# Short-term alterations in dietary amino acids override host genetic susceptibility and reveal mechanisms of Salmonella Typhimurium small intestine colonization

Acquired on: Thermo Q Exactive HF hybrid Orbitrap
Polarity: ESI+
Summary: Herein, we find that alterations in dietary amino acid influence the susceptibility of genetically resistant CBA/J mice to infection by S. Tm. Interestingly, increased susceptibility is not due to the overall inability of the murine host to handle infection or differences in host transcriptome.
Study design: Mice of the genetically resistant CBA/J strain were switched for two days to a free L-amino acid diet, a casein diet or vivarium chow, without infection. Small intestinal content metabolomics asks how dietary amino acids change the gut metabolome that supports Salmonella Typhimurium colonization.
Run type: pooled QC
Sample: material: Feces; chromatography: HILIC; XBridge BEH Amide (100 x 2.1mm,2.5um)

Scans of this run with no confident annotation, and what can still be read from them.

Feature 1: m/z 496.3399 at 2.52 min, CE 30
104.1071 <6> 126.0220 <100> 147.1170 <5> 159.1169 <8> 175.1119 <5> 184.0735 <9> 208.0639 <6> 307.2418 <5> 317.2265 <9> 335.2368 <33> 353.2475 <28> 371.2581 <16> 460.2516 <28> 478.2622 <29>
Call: Best ion formula, uncertain: C24H51NO7P+. A better scan would help confirm this. The spectrum may be mixed.

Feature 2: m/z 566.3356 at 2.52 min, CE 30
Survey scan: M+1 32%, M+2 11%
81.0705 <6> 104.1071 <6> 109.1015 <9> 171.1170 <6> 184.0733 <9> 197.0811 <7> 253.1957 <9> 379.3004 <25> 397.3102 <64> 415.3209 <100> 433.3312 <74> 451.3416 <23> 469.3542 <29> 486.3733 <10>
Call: C27H52NO9S+; most likely C27H48O9S as [M+NH4]+. No structure assigned.

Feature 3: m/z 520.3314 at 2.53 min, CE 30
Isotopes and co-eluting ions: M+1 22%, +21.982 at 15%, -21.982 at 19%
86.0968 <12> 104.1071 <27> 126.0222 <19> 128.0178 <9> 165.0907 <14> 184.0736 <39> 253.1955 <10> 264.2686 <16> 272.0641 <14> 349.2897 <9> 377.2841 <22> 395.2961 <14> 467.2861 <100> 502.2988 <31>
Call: Small ions: 104.1071 C5H14NO+, 86.0968 C5H12N+. Possible markers: 104.1071 (choline). No confident formula. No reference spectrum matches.

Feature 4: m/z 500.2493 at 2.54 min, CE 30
126.0220 <25> 141.0182 <7>(C6H5O4+) 151.0755 <55>(C9H11O2+) 175.0755 <7>(C11H11O2+) 191.1068 <20>(C12H15O2+) 201.1636 <9>(C15H21+) 208.0639 <8> 215.1796 <7>(C16H23+) 271.1692 <9>(C18H23O2+) 289.1799 <65>(C18H25O3+) 307.1902 <20>(C18H27O4+ (C6H11NO6 lost)) 321.2577 <8> 339.2686 <15> 464.2832 <100>
Call: C24H38NO10+; most likely C24H34O10 as [M+NH4]+. No structure assigned. Estimated probability 0.96. The spectrum may be mixed.

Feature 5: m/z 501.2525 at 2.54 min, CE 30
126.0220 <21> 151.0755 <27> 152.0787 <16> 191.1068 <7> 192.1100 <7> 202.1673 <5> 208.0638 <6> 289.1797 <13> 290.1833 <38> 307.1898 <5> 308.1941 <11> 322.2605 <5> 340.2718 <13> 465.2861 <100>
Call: The ion is C24H38NO10+. The selected precursor is its M+1 isotope peak. The spectrum may be mixed.

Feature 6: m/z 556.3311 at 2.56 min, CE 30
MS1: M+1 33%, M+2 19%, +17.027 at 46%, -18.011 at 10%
85.0289 <10>(C4H5O2+) 126.0225 <6>(C2H8NO3S+) 145.1017 <5>(C11H13+) 157.1022 <5>(C12H13+) 159.1175 <8>(C12H15+) 213.1638 <5>(C16H21+) 251.1813 <5> 253.1965 <6> 267.2108 <16>(C20H27+) 349.2904 <11> 377.2850 <23>(C27H37O+ (C2H13NO6S lost)) 395.2961 <5> 502.2986 <100>(C29H44NO4S+ (3 H2O lost)) 520.3098 <20>(C29H46NO5S+ (2 H2O lost))
Call: C29H50NO7S+; most likely C29H49NO7S as [M+H]+. No structure assigned. Class: Steroids and steroid derivatives. Estimated probability 0.83.

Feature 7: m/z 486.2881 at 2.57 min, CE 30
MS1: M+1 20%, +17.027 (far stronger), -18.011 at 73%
126.0219 <14>(C2H8NO3S+) 137.0599 <11>(C8H9O2+) 177.0913 <24>(C11H13O2+) 201.1639 <11>(C15H21+) 257.1535 <10>(C17H21O2+) 275.1642 <38>(C17H23O3+) 283.2423 <14>(C21H31+) 293.1750 <12>(C17H25O4+ (C8H19NO2S lost)) 307.2428 <9>(C23H31+ (C2H13NO6S lost)) 325.2525 <23>(C23H33O+ (C2H11NO5S lost)) 397.3101 <8> 415.3208 <7> 450.2674 <100>(C25H40NO4S+ (2 H2O lost)) 468.2812 <6>
Call: Likely CC(CC(=O)NCCS(=O)(=O)O)C1CCC2C3C(O)CC4CC(O)CCC4(C)C3CCC12C or a close isomer (C25H43NO6S, [M+H]+). Class: Steroids and steroid derivatives. Estimated probability 0.77.
Possible structures for C25H43NO6S [M+H]+ (probability): CC(CC(=O)NCCS(=O)(=O)O)C1CCC2C3C(O)CC4CC(O)CCC4(C)C3CCC12C, p=0.08 | CC(CC(=O)NCCS(=O)(=O)O)C1CCC2C1C(C)CC1C2C(O)CC2CC(O)CCC21C, p=0.06 | not listed, p=0.86

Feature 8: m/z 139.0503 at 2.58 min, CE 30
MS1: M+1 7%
69.9203 <1> 93.0450 <12>(C5H5N2+ (CH2O2 lost)) 95.0607 <17>(C5H7N2+ (CO2 lost)) 111.0546 <2> 111.0915 <3> 121.0396 <80>(C6H5N2O+ (H2O lost)) 122.0708 <2> 139.0503 <100>(C6H7N2O2+ precursor)
Call: Likely Urocanic acid, O=C(O)C=Cc1cnc[nH]1 (C6H6N2O2, [M+H]+). Class: Azoles. Estimated probability 0.81.
Possible structures for C6H6N2O2 [M+H]+ (probability): Urocanic acid, O=C(O)C=Cc1cnc[nH]1, p=0.81 | not listed, p=0.19

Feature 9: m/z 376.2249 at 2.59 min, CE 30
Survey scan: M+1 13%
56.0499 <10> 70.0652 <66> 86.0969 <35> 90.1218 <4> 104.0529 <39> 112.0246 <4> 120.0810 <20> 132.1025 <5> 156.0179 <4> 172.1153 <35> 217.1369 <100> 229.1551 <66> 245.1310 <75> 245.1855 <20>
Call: Small ions: 120.0810 C8H10N+, 86.0969 C5H12N+, 70.0652 C4H8N+, 56.0499 C3H6N+. Possible markers: 120.0810 (phenylalanine immonium), 86.0969 (leucine or isoleucine immonium), 70.0652 (proline immonium). No confident formula. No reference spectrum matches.

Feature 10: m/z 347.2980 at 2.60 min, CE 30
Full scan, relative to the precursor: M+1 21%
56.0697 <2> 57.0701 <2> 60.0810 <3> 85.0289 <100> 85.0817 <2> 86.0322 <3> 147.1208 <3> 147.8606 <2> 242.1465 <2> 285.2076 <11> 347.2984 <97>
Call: Small ions: 85.0289 C4H5O2+. Possible markers: 85.0289 (the acylcarnitine marker). Candidate ion formulas, none certain: C20H43O2S+ (51% of fragment height). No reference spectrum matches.

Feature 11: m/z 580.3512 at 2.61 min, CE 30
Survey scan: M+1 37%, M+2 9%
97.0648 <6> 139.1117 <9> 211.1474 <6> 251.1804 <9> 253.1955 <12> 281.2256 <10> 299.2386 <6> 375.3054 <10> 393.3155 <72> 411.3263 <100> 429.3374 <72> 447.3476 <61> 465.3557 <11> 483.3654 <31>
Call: The ion is C28H54NO9S+. A better scan would help confirm this.

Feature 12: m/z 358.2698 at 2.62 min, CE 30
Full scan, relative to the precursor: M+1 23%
60.0810 <2> 69.0698 <2> 70.0654 <2> 85.0288 <6>(C4H5O2+) 86.0969 <100>(C5H12N+) 109.1013 <3> 116.0706 <11>(C5H10NO2+) 151.1120 <2> 179.1070 <2> 199.1594 <2> 199.1805 <52>(C11H23N2O+ (C7H13NO3 lost)) 227.1754 <32>(C12H23N2O2+ (C6H13NO2 lost)) 245.1858 <7>(C12H25N2O3+ (C6H11NO lost)) 358.2675 <3>(C18H36N3O4+ precursor)
Call: C18H36N3O4+; most likely C18H35N3O4 as [M+H]+. No structure assigned. Estimated probability 0.97.
Possible structures for C18H35N3O4 [M+H]+ (probability): Leu-leu-leu, CC(C)CC(N)C(=O)NC(CC(C)C)C(=O)NC(CC(C)C)C(=O)O, p=0.15 | Ile-Ile-Ile, CCC(C)C(N)C(=O)NC(C(=O)NC(C(=O)O)C(C)CC)C(C)CC, p=0.04 | not listed, p=0.81

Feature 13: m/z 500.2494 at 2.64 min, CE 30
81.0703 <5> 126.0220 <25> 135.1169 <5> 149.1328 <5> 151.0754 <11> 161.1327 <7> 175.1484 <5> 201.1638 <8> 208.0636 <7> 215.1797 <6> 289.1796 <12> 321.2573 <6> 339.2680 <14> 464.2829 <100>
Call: The ion is C24H38NO10+. A better scan would help confirm this. Much of the strong signal is not assigned to this ion. The spectrum may be mixed.

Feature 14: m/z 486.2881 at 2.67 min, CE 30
137.0598 <19>(C8H9O2+) 141.0183 <15>(C6H5O4+) 149.0600 <5>(C9H9O2+) 161.0597 <8>(C10H9O2+) 163.0754 <11>(C10H11O2+) 177.0911 <68>(C11H13O2+) 189.0910 <8>(C12H13O2+) 191.1066 <4>(C12H15O2+) 247.1694 <10>(C16H23O2+) 257.1536 <23>(C17H21O2+) 275.1641 <100>(C17H23O3+) 277.0704 <6> 293.1747 <26>(C17H25O4+ (C8H19NO2S lost)) 450.2671 <12>(C25H40NO4S+ (2 H2O lost))
Call: Likely CC(CC(=O)NCCS(=O)(=O)O)C1CCC2C3C(O)CC4CC(O)CCC4(C)C3CCC12C or a close isomer (C25H43NO6S, [M+H]+). Class: Steroids and steroid derivatives. A better scan would help confirm this. Estimated probability 0.72. The spectrum may be mixed.
Possible structures for C25H43NO6S [M+H]+ (probability): CC(CC(=O)NCCS(=O)(=O)O)C1CCC2C3C(O)CC4CC(O)CCC4(C)C3CCC12C, p=0.06 | CC(CC(=O)NCCS(=O)(=O)O)C1CCC2C1C(C)CC1C2C(O)CC2CC(O)CCC21C, p=0.05 | not listed, p=0.89

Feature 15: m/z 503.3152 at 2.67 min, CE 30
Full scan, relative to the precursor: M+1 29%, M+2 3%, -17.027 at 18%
50.0277 <3> 121.1010 <3> 126.0221 <8>(C2H8NO3S+) 147.1170 <3> 161.1324 <4> 175.1484 <3> 201.1641 <8>(C15H21+) 215.1798 <3> 283.2422 <11> 307.2417 <7> 325.2524 <12>(C23H33O+ (C2H14N2O5S lost)) 450.2674 <100>(C25H40NO4S+ (2 H2O + NH3 lost)) 467.2838 <3> 468.2782 <13>(C25H42NO5S+ (H2O + NH3 lost))
Call: Tentatively CC(CC(=O)NCCS(=O)(=O)O)C1CCC2C3C(O)CC4CC(O)CCC4(C)C3CCC12C (C25H43NO6S, [M+NH4]+). Class: Steroids and steroid derivatives. Estimated probability 0.59.
Possible structures for C25H43NO6S [M+NH4]+ (probability): CC(CC(=O)NCCS(=O)(=O)O)C1CCC2C3C(O)CC4CC(O)CCC4(C)C3CCC12C, p=0.59 | CC(CC(=O)NCCS(=O)(=O)O)C1CCC2C1C(C)CC1C2C(O)CC2CC(O)CCC21C, p=0.08 | not listed, p=0.33

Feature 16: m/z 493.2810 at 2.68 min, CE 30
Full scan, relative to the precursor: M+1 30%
98.0966 <5>(C6H12N+) 100.0759 <3>(C5H10NO+) 112.1121 <4>(C7H14N+) 119.0492 <6>(C8H7O+) 120.0570 <4>(C8H8O+•) 129.1387 <3>(C7H17N2+) 155.1180 <12>(C8H15N2O+) 229.2025 <5>(C11H25N4O+) 251.0703 <10>(C16H11O3+) 265.0859 <29>(C17H13O3+) 322.1442 <4>(C20H20NO3+ (C8H17N3O lost)) 450.2378 <3> 464.2533 <4> 493.2809 <100>(C28H37N4O4+ precursor)
Call: [M+H]+ of C28H36N4O4; a weak lead is O=C1C2c3cc(ccc3OC2c2ccc(O)cc2)C2CC(O)=NCCCN1CCCCNCCCN2 or something close to it. Class: 2-arylbenzofuran flavonoids. Estimated probability 0.52.
Possible structures for C28H36N4O4 [M+H]+ (probability): O=C1C2c3cc(ccc3OC2c2ccc(O)cc2)C2CC(O)=NCCCN1CCCCNCCCN2, p=0.35 | O=C1CC2NCCCNCCCCN(CCCN1)C(=O)C=Cc1ccc(O)c(c1)Oc1ccc2cc1, p=0.12 | O=C1CC2NCCCNCCCCN(CCCN1)C(=O)C1c3c(cccc32)OC1c1ccc(O)cc1, p=0.11 | O=C1CC2NCCCCNCCCN(CCCN1)C(=O)C1c3cc2ccc3OC1c1ccc(O)cc1, p=0.06 | not listed, p=0.36

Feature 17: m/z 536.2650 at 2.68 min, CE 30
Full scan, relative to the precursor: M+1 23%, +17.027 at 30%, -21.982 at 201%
86.0969 <1> 104.1069 <3> 126.0218 <2> 148.0040 <32> 184.0734 <4> 299.0616 <3> 375.2282 <4> 393.2393 <12> 411.2507 <100>(C24H36NaO4+ (C2H7NO3S lost)) 482.2357 <2> 483.2774 <2> 500.2475 <3> 518.2514 <13> 536.2651 <75>(C26H43NNaO7S+ precursor)
Call: Likely CC(CCC(=O)NCCS(=O)(=O)O)C1CCC2C3C(O)CC4CC(=O)CCC4(C)C3CC(O)C12C or a close isomer (C26H43NO7S, [M+Na]+). Class: Steroids and steroid derivatives. Estimated probability 0.79.
Possible structures for C26H43NO7S [M+Na]+ (probability): CC(CCC(=O)NCCS(=O)(=O)O)C1CCC2C3C(O)CC4CC(=O)CCC4(C)C3CC(O)C12C, p=0.29 | not listed, p=0.71

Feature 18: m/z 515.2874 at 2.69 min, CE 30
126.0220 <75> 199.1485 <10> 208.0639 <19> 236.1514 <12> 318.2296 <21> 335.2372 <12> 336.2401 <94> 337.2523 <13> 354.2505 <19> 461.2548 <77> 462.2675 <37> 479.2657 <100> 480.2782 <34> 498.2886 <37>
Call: The ion is C26H44NO7S+. The selected precursor is its M+1 isotope peak. The spectrum may be mixed.

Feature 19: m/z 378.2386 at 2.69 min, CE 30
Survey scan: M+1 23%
70.0652 <3> 72.0808 <33>(C4H10N+) 86.0969 <41>(C5H12N+) 120.0808 <100>(C8H10N+) 208.1911 <4> 219.1496 <52>(C13H19N2O+ (C7H13NO3 lost)) 231.1710 <8>(C11H23N2O3+ (C9H9NO lost)) 233.1647 <57>(C14H21N2O+ (C6H11NO3 lost)) 235.1481 <9>(C18H19+ (C2H13N3O4 lost)) 247.1446 <29>(C14H19N2O2+ (C6H13NO2 lost)) 253.1587 <15>(C18H21O+ (C2H11N3O3 lost)) 261.1596 <21>(C15H21N2O2+ (C5H11NO2 lost)) 279.1705 <6>(C15H23N2O3+ (C5H9NO lost)) 378.2391 <2>(C20H32N3O4+ precursor)
Call: Best ion formula, uncertain: C20H32N3O4+. This spectrum alone may not be enough to confirm it. Estimated probability 0.73.
Possible structures for C20H31N3O4 [M+H]+ (probability): Val-Leu-Phe, CC(C)CC(NC(=O)C(N)C(C)C)C(=O)NC(Cc1ccccc1)C(=O)O, p=0.12 | Val-Ile-Phe, CCC(C)C(NC(=O)C(N)C(C)C)C(=O)NC(Cc1ccccc1)C(=O)O, p=0.05 | not listed, p=0.83

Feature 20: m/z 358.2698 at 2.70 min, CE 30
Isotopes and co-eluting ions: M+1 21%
69.0698 <2> 70.0652 <2> 85.0290 <2> 86.0969 <100>(C5H12N+) 116.0706 <10>(C5H10NO2+) 132.1019 <1> 199.1806 <53>(C11H23N2O+ (C7H13NO3 lost)) 203.0710 <5> 207.9962 <2> 225.1237 <2> 227.1756 <33>(C12H23N2O2+ (C6H13NO2 lost)) 227.2020 <1> 245.1863 <7>(C12H25N2O3+ (C6H11NO lost)) 358.2648 <1>
Call: C18H36N3O4+; most likely C18H35N3O4 as [M+H]+. No structure assigned. Estimated probability 0.98.
Possible structures for C18H35N3O4 [M+H]+ (probability): Leu-leu-leu, CC(C)CC(N)C(=O)NC(CC(C)C)C(=O)NC(CC(C)C)C(=O)O, p=0.15 | Ile-Ile-Ile, CCC(C)C(N)C(=O)NC(C(=O)NC(C(=O)O)C(C)CC)C(C)CC, p=0.04 | not listed, p=0.81

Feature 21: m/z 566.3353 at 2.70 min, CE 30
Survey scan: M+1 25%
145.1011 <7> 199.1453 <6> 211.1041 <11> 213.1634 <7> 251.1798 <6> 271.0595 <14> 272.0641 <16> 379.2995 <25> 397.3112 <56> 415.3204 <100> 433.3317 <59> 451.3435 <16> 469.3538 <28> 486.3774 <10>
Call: C27H52NO9S+; most likely C27H48O9S as [M+NH4]+. No structure assigned.

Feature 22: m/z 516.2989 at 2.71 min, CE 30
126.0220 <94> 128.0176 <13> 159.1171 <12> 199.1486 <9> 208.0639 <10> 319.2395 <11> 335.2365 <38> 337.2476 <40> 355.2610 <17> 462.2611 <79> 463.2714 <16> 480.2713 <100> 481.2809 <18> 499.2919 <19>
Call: Tentatively taurohyocholic acid, CC(CCC(=O)NCCS(=O)(=O)O)C1CCC2C3C(O)C(O)C4CC(O)CCC4(C)C3CCC12C (C26H45NO7S, [M+H]+). The spectrum may be mixed.

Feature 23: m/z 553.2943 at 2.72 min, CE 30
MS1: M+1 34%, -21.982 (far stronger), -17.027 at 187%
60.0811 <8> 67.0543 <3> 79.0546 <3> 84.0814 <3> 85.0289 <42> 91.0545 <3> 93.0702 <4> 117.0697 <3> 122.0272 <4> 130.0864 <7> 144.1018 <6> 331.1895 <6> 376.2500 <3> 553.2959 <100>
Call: Small ions: 144.1018 C7H14NO2+, 130.0864 C6H12NO2+, 117.0697 C9H9+, 93.0702 C7H9+, 91.0545 C7H7+, 85.0289 C4H5O2+, 79.0546 C6H7+, 67.0543 C5H7+, 60.0811 C3H10N+. Possible markers: 85.0289 (the acylcarnitine marker). No confident formula. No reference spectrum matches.

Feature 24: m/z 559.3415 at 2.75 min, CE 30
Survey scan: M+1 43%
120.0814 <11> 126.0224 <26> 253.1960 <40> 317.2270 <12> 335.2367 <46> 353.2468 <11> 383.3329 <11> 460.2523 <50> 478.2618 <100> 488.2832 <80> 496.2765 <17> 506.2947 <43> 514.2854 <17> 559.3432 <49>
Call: Small ions: 120.0814 C8H10N+. Candidate ion formulas, none certain: C28H51N2O7S+ (81% of fragment height). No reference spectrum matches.

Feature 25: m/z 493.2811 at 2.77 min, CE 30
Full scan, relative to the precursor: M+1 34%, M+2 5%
98.0966 <5>(C6H12N+) 100.0761 <3>(C5H10NO+) 112.1120 <4>(C7H14N+) 119.0491 <6>(C8H7O+) 120.0569 <4>(C8H8O+•) 129.1386 <2>(C7H17N2+) 155.1180 <12>(C8H15N2O+) 229.2023 <5>(C11H25N4O+) 251.0703 <10>(C16H11O3+) 265.0859 <29>(C17H13O3+) 322.1436 <3>(C20H20NO3+ (C8H17N3O lost)) 450.2390 <3>(C26H32N3O4+ (C2H5N lost)) 464.2557 <4>(C27H34N3O4+ (CH3N lost)) 493.2809 <100>(C28H37N4O4+ precursor)
Call: [M+H]+ of C28H36N4O4; a weak lead is O=C1C2c3cc(ccc3OC2c2ccc(O)cc2)C2CC(O)=NCCCN1CCCCNCCCN2 or something close to it. Class: 2-arylbenzofuran flavonoids. Estimated probability 0.52.
Possible structures for C28H36N4O4 [M+H]+ (probability): O=C1C2c3cc(ccc3OC2c2ccc(O)cc2)C2CC(O)=NCCCN1CCCCNCCCN2, p=0.35 | O=C1CC2NCCCNCCCCN(CCCN1)C(=O)C=Cc1ccc(O)c(c1)Oc1ccc2cc1, p=0.12 | O=C1CC2NCCCNCCCCN(CCCN1)C(=O)C1c3c(cccc32)OC1c1ccc(O)cc1, p=0.11 | O=C1CC2NCCCCNCCCN(CCCN1)C(=O)C1c3cc2ccc3OC1c1ccc(O)cc1, p=0.06 | not listed, p=0.36

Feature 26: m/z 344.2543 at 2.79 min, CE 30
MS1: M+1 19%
60.0810 <13>(C3H10N+) 72.0808 <51>(C4H10N+) 85.0289 <38>(C4H5O2+) 86.0969 <100>(C5H12N+) 95.0858 <29>(C7H11+) 137.0961 <11>(C9H13O+) 165.0913 <13>(C10H13O2+ (C7H21N3O2 lost)) 185.1650 <63>(C10H21N2O+ (C7H13NO3 lost)) 199.1807 <27>(C11H23N2O+ (C6H11NO3 lost)) 213.1598 <47>(C11H21N2O2+ (C6H13NO2 lost)) 227.1756 <20>(C12H23N2O2+ (C5H11NO2 lost)) 239.1280 <19> 245.1862 <15>(C12H25N2O3+ (C5H9NO lost)) 285.1334 <9>
Call: [M+H]+ of C17H33N3O4; a weak lead is Val-Leu-Ile, CCC(C)C(NC(=O)C(CC(C)C)NC(=O)C(N)C(C)C)C(=O)O or something close to it. Class: Polypeptides. Estimated probability 0.51.
Possible structures for C17H33N3O4 [M+H]+ (probability): Val-Ile-Ile, CCC(C)C(NC(=O)C(NC(=O)C(N)C(C)C)C(C)CC)C(=O)O, p=0.06 | Val-Ile-Leu, CCC(C)C(NC(=O)C(N)C(C)C)C(=O)NC(CC(C)C)C(=O)O, p=0.04 | Val-Leu-Ile, CCC(C)C(NC(=O)C(CC(C)C)NC(=O)C(N)C(C)C)C(=O)O, p=0.03 | not listed, p=0.87

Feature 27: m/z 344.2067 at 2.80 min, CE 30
60.0810 <10>(C3H10N+) 72.0808 <36>(C4H10N+) 85.0289 <30>(C4H5O2+) 86.0969 <79>(C5H12N+) 95.0858 <26>(C7H11+) 137.0964 <9>(C9H13O+) 165.0911 <10>(C10H13O2+ (C7H17NO4 lost)) 185.1650 <47> 199.1806 <20> 213.1598 <41> 227.1755 <13> 239.1279 <13>(C13H19O4+ (C4H11NO2 lost)) 245.1859 <10> 344.2068 <100>(C17H30NO6+ precursor)
Call: Tentatively the lipid CAR 10:2;O2 (C17H29NO6, [M+H]+). Estimated probability 0.64. The spectrum may be mixed.

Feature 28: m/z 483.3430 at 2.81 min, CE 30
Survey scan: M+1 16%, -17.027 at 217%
81.0707 <16>(C6H9+) 126.0224 <47> 128.0176 <90> 147.1165 <16>(C11H15+) 159.1166 <15>(C12H15+) 161.1323 <14>(C12H17+) 162.1357 <15> 242.0896 <15>(C10H14N2O5+•) 337.2526 <17>(C24H33O+ (C2H14N2O5 lost)) 338.2542 <37>(C16H36NO6+ (C10H11N lost)) 356.2651 <18> 412.2856 <39>(C26H38NO3+ (H9NO3 lost)) 430.2945 <31>(C26H40NO4+ (2 H2O + NH3 lost)) 465.2757 <100>
Call: The ion is C26H47N2O6+. Another ion of the same compound would help confirm this. Estimated probability 0.98.

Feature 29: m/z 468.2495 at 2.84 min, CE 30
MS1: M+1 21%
72.0808 <15>(C4H10N+) 145.0284 <15>(C9H5O2+) 147.0443 <23>(C9H7O2+) 177.0548 <57>(C10H9O3+) 204.1019 <35>(C12H14NO2+) 234.1128 <21>(C13H16NO3+) 234.1492 <5>(C14H20NO2+) 274.1913 <7>(C16H24N3O+ (C10H10O4 lost)) 275.1761 <8>(C16H23N2O2+ (C10H11NO3 lost)) 292.1668 <7> 292.2014 <33>(C16H26N3O2+ (C10H8O3 lost)) 322.2126 <23>(C17H28N3O3+ (C9H6O2 lost)) 450.2683 <15> 468.2501 <100>(C26H34N3O5+ precursor)
Call: [M+H]+ of C26H33N3O5; a weak lead is COc1cc(C=CC(=O)NCCCCNCCCNC(=O)C=Cc2ccc(O)cc2)ccc1O or something close to it. Estimated probability 0.52.
Possible structures for C26H33N3O5 [M+H]+ (probability): COc1cc(C=CC(=O)NCCCCNCCCNC(=O)C=Cc2ccc(O)cc2)ccc1O, p=0.04 | COc1cc(C=CC(=O)NCCCN(CCCCN)C(=O)C=Cc2ccc(O)cc2)ccc1O, p=0.04 | COc1cc(C=CC(=O)NCCCNCCCCNC(=O)C=Cc2ccc(O)cc2)ccc1O, p=0.03 | COc1cc(C=CC(=O)N(CCCCN)CCCNC(=O)C=Cc2ccc(O)cc2)ccc1O, p=0.03 | not listed, p=0.86
